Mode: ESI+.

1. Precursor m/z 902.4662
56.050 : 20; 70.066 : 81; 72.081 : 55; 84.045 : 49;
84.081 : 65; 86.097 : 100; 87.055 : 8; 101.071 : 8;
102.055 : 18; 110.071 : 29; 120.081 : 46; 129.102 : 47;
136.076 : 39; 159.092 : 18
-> By mass alone: 159.092 C10H11N2+, 136.076 C8H10NO+, 129.102 C6H13N2O+, 120.081 C8H10N+, 110.071 C5H8N3+, 102.055 C4H8NO2+, 101.071 C4H9N2O+, 87.055 C3H7N2O+, 86.097 C5H12N+, 84.081 C5H10N+, 84.045 C4H6NO+, 72.081 C4H10N+, 70.066 C4H8N+, 56.050 C3H6N+. Formula: undetermined. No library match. RT 4.3 min.

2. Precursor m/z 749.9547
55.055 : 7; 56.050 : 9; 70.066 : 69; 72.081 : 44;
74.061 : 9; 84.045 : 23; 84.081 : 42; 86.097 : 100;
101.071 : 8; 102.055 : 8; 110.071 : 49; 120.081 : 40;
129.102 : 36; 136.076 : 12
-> By mass alone: 136.076 C8H10NO+, 129.102 C6H13N2O+, 120.081 C8H10N+, 110.071 C5H8N3+, 102.055 C4H8NO2+, 101.071 C4H9N2O+, 86.097 C5H12N+, 84.081 C5H10N+, 84.045 C4H6NO+, 74.061 C3H8NO+, 72.081 C4H10N+, 70.066 C4H8N+, 56.050 C3H6N+, 55.055 C4H7+. Formula: undetermined. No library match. RT 4.4 min.

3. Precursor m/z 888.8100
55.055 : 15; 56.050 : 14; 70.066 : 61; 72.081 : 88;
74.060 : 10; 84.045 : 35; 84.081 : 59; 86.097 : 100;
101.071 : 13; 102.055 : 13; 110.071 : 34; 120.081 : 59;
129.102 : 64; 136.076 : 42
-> By mass alone: 136.076 C8H10NO+, 129.102 C6H13N2O+, 120.081 C8H10N+, 110.071 C5H8N3+, 102.055 C4H8NO2+, 101.071 C4H9N2O+, 86.097 C5H12N+, 84.081 C5H10N+, 84.045 C4H6NO+, 74.060 C3H8NO+, 72.081 C4H10N+, 70.066 C4H8N+, 56.050 C3H6N+, 55.055 C4H7+. Formula: undetermined. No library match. RT 4.5 min.

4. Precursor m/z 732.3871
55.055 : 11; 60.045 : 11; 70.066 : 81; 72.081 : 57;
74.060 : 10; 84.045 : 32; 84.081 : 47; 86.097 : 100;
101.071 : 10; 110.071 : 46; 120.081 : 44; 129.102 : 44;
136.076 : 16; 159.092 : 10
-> By mass alone: 159.092 C10H11N2+, 136.076 C8H10NO+, 129.102 C6H13N2O+, 120.081 C8H10N+, 110.071 C5H8N3+, 101.071 C4H9N2O+, 86.097 C5H12N+, 84.081 C5H10N+, 84.045 C4H6NO+, 74.060 C3H8NO+, 72.081 C4H10N+, 70.066 C4H8N+, 60.045 C2H6NO+, 55.055 C4H7+. Formula: undetermined. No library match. RT 4.6 min.

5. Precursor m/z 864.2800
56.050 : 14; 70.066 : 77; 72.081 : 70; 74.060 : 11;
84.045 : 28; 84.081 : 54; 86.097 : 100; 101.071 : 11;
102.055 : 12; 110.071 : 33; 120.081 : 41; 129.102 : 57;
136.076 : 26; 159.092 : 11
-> By mass alone: 159.092 C10H11N2+, 136.076 C8H10NO+, 129.102 C6H13N2O+, 120.081 C8H10N+, 110.071 C5H8N3+, 102.055 C4H8NO2+, 101.071 C4H9N2O+, 86.097 C5H12N+, 84.081 C5H10N+, 84.045 C4H6NO+, 74.060 C3H8NO+, 72.081 C4H10N+, 70.066 C4H8N+, 56.050 C3H6N+. Formula: undetermined. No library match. RT 4.6 min.

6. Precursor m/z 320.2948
58.066 : 38 <C3H8N+>; 72.081 : 5 <C4H10N+>; 79.032 : 2; 91.054 : 47 <C7H7+>;
184.178 : 3; 212.235 : 2; 213.983 : 2; 228.232 : 2 <C14H30NO+>;
267.283 : 2; 320.295 : 100 <C21H38NO+ precursor>
-> Likely formula C21H38NO ([M]+, ion C21H38NO+). Likely class: Benzene and substituted derivatives. RT 5.2 min.
Possible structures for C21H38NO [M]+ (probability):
- 0.30 benzyl-(2-hydroxydodecyl)-dimethylazanium, CCCCCCCCCCC(O)C[N+](C)(C)Cc1ccccc1
- 0.06 benzyl-(3-hydroxydodecyl)-dimethylazanium, CCCCCCCCCC(O)CC[N+](C)(C)Cc1ccccc1
- 0.64 none of these

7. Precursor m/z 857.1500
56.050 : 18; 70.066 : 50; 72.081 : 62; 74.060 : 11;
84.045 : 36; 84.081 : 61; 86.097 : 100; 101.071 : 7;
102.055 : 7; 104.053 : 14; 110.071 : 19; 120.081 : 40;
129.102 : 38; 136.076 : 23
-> By mass alone: 136.076 C8H10NO+, 129.102 C6H13N2O+, 120.081 C8H10N+, 110.071 C5H8N3+, 102.055 C4H8NO2+, 101.071 C4H9N2O+, 86.097 C5H12N+, 84.081 C5H10N+, 84.045 C4H6NO+, 74.060 C3H8NO+, 72.081 C4H10N+, 70.066 C4H8N+, 56.050 C3H6N+. Formula: undetermined. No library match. RT 5.3 min.

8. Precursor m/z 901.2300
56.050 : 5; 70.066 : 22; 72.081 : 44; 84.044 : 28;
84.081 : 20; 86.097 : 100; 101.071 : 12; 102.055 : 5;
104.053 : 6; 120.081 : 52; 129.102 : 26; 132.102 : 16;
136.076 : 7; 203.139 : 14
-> By mass alone: 136.076 C8H10NO+, 132.102 C6H14NO2+, 129.102 C6H13N2O+, 120.081 C8H10N+, 101.071 C4H9N2O+, 86.097 C5H12N+, 84.081 C5H10N+, 84.044 C4H6NO+, 72.081 C4H10N+, 70.066 C4H8N+. Formula: undetermined. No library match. RT 5.9 min.

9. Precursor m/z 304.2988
57.070 : 4 <C4H9+>; 58.066 : 5 <C3H8N+>; 71.086 : 2 <C5H11+>; 80.050 : 14 <C5H6N+>;
88.040 : 29; 91.054 : 30 <C7H7+>; 104.107 : 2; 106.050 : 2;
154.942 : 3; 172.953 : 11; 184.074 : 3; 212.238 : 12 <C14H30N+>;
228.980 : 3; 304.300 : 100 <C21H38N+ precursor>
-> Ion formula probably C21H38N+. Likely class: Benzene and substituted derivatives. RT 7.0 min.

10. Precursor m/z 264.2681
57.070 : 6 <C4H9+>; 67.055 : 12 <C5H7+>; 69.070 : 12 <C5H9+>; 81.070 : 27 <C6H9+>;
82.066 : 8 <C5H8N+>; 83.086 : 9 <C6H11+>; 93.070 : 8 <C7H9+>; 95.086 : 31 <C7H11+>;
97.102 : 11 <C7H13+>; 98.870 : 7; 121.101 : 13 <C9H13+>; 135.117 : 7 <C10H15+>;
149.132 : 6 <C11H17+>; 264.268 : 100 <C18H34N+ precursor>
-> Probably FA 18:1 amide, C18H35NO, as [M+H-H2O]+. RT 9.2 min.

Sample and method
Organism or sample type: Mus musculus
Instrument: Q Exactive
Study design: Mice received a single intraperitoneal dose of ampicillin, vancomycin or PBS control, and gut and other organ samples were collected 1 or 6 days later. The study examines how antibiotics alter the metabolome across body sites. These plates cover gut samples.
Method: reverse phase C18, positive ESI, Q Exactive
Extract: methanol-water (1:1)
Study: ABX 3D Mouse Plates 1-16
Tags: 3DMouse
Accession: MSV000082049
